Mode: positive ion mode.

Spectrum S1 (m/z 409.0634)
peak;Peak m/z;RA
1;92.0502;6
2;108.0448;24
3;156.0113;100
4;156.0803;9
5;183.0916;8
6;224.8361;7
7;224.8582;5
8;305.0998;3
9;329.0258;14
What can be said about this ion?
[M+H]+ of C16H16N4O5S2, probably N-(4-Aminobenzenesulfonyl) Sulfamethoxazole, Cc1cc(NS(=O)(=O)c2ccc(NS(=O)(=O)c3ccc(N)cc3)cc2)no1. Confidence 0.77. Retention 3.9 min.
Peaks: m/z 92.0502 C6H6N+ (*c1ccc(N)cc1); m/z 108.0448 C6H6NO+; m/z 156.0113 C6H6NO2S+ (*S(=O)(=O)c1ccc(N)cc1); m/z 156.0803 C11H10N+; m/z 329.0258 C12H13N2O5S2+ loss of C4H4N2
Candidates for C16H16N4O5S2 [M+H]+, with the chance of each: N-(4-Aminobenzenesulfonyl) Sulfamethoxazole, Cc1cc(NS(=O)(=O)c2ccc(NS(=O)(=O)c3ccc(N)cc3)cc2)no1: 0.77; something else: 0.23

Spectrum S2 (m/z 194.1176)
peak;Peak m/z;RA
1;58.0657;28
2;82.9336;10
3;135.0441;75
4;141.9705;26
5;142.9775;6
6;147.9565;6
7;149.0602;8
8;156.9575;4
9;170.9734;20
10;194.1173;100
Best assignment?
C11H16NO2+; most likely C11H15NO2 as [M+H]+. No structure assigned. A better scan would help confirm this. Confidence 0.87. Retention 3.9 min.
Peaks: m/z 58.0657 C3H8N+; m/z 135.0441 C8H7O2+ loss of C3H9N; m/z 149.0602 C9H9O2+ loss of C2H7N; m/z 194.1173 C11H16NO2+ (precursor)
Candidates for C11H15NO2 [M+H]+, with the chance of each: 1,3-Benzodioxolylbutanamine, CCC(N)Cc1ccc2c(c1)OCO2: 0.07; CNC(C)Cc1cccc(C(=O)O)c1 (in silico): 0.03; something else: 0.90

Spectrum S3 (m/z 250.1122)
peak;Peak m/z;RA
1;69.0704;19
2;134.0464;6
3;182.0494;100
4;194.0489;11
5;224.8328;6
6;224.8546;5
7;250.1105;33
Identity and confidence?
[M+H]+ of C11H15N5S, probably N-(3-methylbut-2-enyl)-2-methylsulfanyl-7H-purin-6-amine, CSc1nc(NCC=C(C)C)c2[nH]cnc2n1. Class: Imidazopyrimidines. Confidence 0.73. Retention 3.9 min.
Peaks: m/z 69.0704 C5H9+ (*CC=C(C)C); m/z 134.0464 C5H4N5+; m/z 182.0494 C6H8N5S+ (*Nc1nc(SC)nc2nc[nH]c12); m/z 194.0489 C7H8N5S+ (*CNc1nc(SC)nc2nc[nH]c12); m/z 250.1105 C11H16N5S+ (precursor)
Candidates for C11H15N5S [M+H]+, with the chance of each: N-(3-methylbut-2-enyl)-2-methylsulfanyl-7H-purin-6-amine, CSc1nc(NCC=C(C)C)c2[nH]cnc2n1: 0.73; something else: 0.27

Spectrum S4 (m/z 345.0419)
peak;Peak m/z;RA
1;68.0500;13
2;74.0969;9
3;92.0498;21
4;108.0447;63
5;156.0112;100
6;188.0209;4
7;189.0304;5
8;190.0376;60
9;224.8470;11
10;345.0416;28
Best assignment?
C12H14ClN4O4S+; most likely C12H13ClN4O4S as [M+H]+. No structure assigned. Confidence 0.81. Retention 3.9 min.
Peaks: m/z 68.0500 C4H6N+; m/z 92.0498 C6H6N+; m/z 108.0447 C6H6NO+; m/z 156.0112 C6H6NO2S+; m/z 190.0376 C6H9ClN3O2+; m/z 345.0416 C12H14ClN4O4S+ (precursor)
Candidates for C12H13ClN4O4S [M+H]+, with the chance of each: COc1nc(NS(=O)(=O)c2ccc(N)cc2)c(Cl)c(OC)n1: 0.22; something else: 0.78

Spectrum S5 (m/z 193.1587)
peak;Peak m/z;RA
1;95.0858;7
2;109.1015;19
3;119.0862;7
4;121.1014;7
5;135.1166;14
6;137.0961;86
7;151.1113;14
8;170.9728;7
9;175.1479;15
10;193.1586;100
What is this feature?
C13H21O+; most likely C13H20O as [M+H]+. No structure assigned. Confidence 0.80. Retention 4.0 min.
Peaks: m/z 95.0858 C7H11+ loss of C6H10O; m/z 109.1015 C8H13+ loss of C5H8O; m/z 119.0862 C9H11+ loss of C4H10O; m/z 121.1014 C9H13+ loss of C4H8O; m/z 135.1166 C10H15+ loss of C3H6O; m/z 137.0961 C9H13O+ loss of C4H8; m/z 151.1113 C10H15O+ loss of C3H6; m/z 175.1479 C13H19+ loss of H2O; m/z 193.1586 C13H21O+ (precursor)
Candidates for C13H20O [M+H]+, with the chance of each: Ionone, CC(=O)C=CC1C(C)=CCCC1(C)C: 0.42; 3,5,5-trimethyl-6-(2-methylprop-1-enyl)cyclohex-3-en-1-one, CC(C)=CC1C(=O)CC(C)=CC1(C)C: 0.04; something else: 0.54

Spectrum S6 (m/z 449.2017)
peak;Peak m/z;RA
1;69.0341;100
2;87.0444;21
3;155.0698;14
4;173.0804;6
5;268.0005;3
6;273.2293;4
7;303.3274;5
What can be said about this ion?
[M+H]+ of C20H32O11, probably CC(O)CC(=O)OC(C)CC(=O)OC(C)CC(=O)OC(C)CC(=O)OC(C)CC(=O)O. Confidence 0.77. Retention 4.0 min.
Peaks: m/z 69.0341 C4H5O+; m/z 87.0444 C4H7O2+; m/z 155.0698 C8H11O3+; m/z 173.0804 C8H13O4+
Candidates for C20H32O11 [M+H]+, with the chance of each: CC(O)CC(=O)OC(C)CC(=O)OC(C)CC(=O)OC(C)CC(=O)OC(C)CC(=O)O: 0.77; something else: 0.23

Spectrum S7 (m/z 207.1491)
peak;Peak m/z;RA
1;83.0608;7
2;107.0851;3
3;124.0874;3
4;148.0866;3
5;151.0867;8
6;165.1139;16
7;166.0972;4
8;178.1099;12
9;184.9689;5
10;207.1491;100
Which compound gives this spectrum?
Ion formula probably C12H19N2O+. Retention 4.0 min.

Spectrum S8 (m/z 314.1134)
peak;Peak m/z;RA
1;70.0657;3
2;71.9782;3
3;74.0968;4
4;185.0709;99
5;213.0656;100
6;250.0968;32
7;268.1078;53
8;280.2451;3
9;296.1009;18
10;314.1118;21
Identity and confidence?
Tentatively CC(O)C(NC(=O)c1cc2c(cn1)[nH]c1ccccc12)C(=O)O (C16H15N3O4, [M+H]+). Confidence 0.65. Retention 4.0 min.
Peaks: m/z 185.0709 C11H9N2O+; m/z 213.0656 C12H9N2O2+; m/z 250.0968 C15H12N3O+ loss of CH2O2 + H2O; m/z 268.1078 C15H14N3O2+ loss of CH2O2; m/z 314.1118 C16H16N3O4+ (precursor)
Candidates for C16H15N3O4 [M+H]+, with the chance of each: CC(O)C(NC(=O)c1cc2c(cn1)[nH]c1ccccc12)C(=O)O: 0.65; something else: 0.35

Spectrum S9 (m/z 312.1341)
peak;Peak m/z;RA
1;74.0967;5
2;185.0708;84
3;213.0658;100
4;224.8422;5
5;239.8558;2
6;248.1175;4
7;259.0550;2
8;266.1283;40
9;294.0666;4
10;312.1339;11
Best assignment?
[M+H]+ of C17H17N3O3, probably CC(C)C(NC(=O)c1cc2c(cn1)[nH]c1ccccc12)C(=O)O. Confidence 0.76. Retention 4.0 min.
Peaks: m/z 185.0708 C11H9N2O+; m/z 213.0658 C12H9N2O2+ loss of C5H9NO; m/z 266.1283 C16H16N3O+ loss of CH2O2; m/z 312.1339 C17H18N3O3+ (precursor)
Candidates for C17H17N3O3 [M+H]+, with the chance of each: CC(C)C(NC(=O)c1cc2c(cn1)[nH]c1ccccc12)C(=O)O: 0.76; something else: 0.24

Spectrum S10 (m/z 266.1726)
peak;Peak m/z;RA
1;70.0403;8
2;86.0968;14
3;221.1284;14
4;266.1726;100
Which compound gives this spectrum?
The ion is C13H25NNaO3+. This ion alone may not settle the call. Retention 4.0 min.

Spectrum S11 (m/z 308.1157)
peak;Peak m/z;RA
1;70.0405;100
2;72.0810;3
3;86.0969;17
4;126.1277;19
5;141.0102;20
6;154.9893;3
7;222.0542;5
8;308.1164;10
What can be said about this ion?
C15H19ClN3O2+; most likely C15H18ClN3O2 as [M+H]+. No structure assigned. Confidence 0.86. Retention 4.1 min.
Peaks: m/z 86.0969 C5H12N+; m/z 126.1277 C8H16N+; m/z 141.0102 C7H6ClO+; m/z 308.1164 C15H19ClN3O2+ (precursor)

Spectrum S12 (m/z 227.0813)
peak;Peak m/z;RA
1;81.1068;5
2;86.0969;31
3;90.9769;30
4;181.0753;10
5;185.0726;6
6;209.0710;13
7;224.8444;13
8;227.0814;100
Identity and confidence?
The ion is C13H11N2O2+. May be an in-source fragment. Retention 4.1 min.

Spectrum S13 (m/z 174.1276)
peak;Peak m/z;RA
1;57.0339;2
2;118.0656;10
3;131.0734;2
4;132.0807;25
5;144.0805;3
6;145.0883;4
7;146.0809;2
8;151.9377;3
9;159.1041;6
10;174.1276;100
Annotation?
[M+H]+ of C12H15N, probably 2,2,4-Trimethyl-1,2-dihydroquinoline, CC1=CC(C)(C)Nc2ccccc21. Confidence 0.75. Retention 4.1 min.
Peaks: m/z 118.0656 C8H8N+ loss of C4H8; m/z 132.0807 C9H10N+ loss of C3H6; m/z 144.0805 C10H10N+ loss of C2H6; m/z 145.0883 C10H11N+•; m/z 159.1041 C11H13N+•; m/z 174.1276 C12H16N+ (precursor)
Candidates for C12H15N [M+H]+, with the chance of each: 2,2,4-Trimethyl-1,2-dihydroquinoline, CC1=CC(C)(C)Nc2ccccc21: 0.75; something else: 0.25

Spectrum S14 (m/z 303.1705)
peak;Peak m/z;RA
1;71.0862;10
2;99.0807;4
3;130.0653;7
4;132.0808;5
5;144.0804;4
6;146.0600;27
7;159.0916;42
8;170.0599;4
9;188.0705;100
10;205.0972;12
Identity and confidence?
C17H23N2O3+; most likely C17H22N2O3 as [M+H]+. No structure assigned. Confidence 1.00. Retention 4.2 min.
Peaks: m/z 71.0862 C5H11+; m/z 99.0807 C6H11O+; m/z 130.0653 C9H8N+; m/z 132.0808 C9H10N+; m/z 146.0600 C9H8NO+; m/z 159.0916 C10H11N2+; m/z 188.0705 C11H10NO2+; m/z 205.0972 C11H13N2O2+ loss of C6H10O
Candidates for C17H22N2O3 [M+H]+, with the chance of each: 2-(hexanoylamino)-3-(1H-indol-3-yl)propanoic acid, CCCCCC(=O)NC(Cc1c[nH]c2ccccc12)C(=O)O (in silico): 0.09; 3-(1H-indol-3-yl)-2-(3-methylpentanoylamino)propanoic acid, CCC(C)CC(=O)NC(Cc1c[nH]c2ccccc12)C(=O)O: 0.08; CC(C)C(C)C(=O)NC(Cc1c[nH]c2ccccc12)C(=O)O: 0.07; something else: 0.76

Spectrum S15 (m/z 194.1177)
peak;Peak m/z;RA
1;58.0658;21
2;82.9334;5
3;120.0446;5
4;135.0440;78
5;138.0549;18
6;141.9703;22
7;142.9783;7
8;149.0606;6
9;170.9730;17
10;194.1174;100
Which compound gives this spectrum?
C11H16NO2+; most likely C11H15NO2 as [M+H]+. No structure assigned. A better scan would help confirm this. Confidence 0.85. Retention 4.3 min.
Peaks: m/z 58.0658 C3H8N+; m/z 120.0446 C7H6NO+ loss of C4H10O; m/z 135.0440 C8H7O2+ loss of C3H9N; m/z 138.0549 C7H8NO2+ loss of C4H8; m/z 149.0606 C9H9O2+ loss of C2H7N; m/z 194.1174 C11H16NO2+ (precursor)

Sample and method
Organism or sample type: Bacillus subtilis
MS platform: Q Exactive HF
Preparation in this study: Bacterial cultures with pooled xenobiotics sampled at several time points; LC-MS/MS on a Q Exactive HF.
Sample: time: time point 3; method: Q Exactive HF
Study: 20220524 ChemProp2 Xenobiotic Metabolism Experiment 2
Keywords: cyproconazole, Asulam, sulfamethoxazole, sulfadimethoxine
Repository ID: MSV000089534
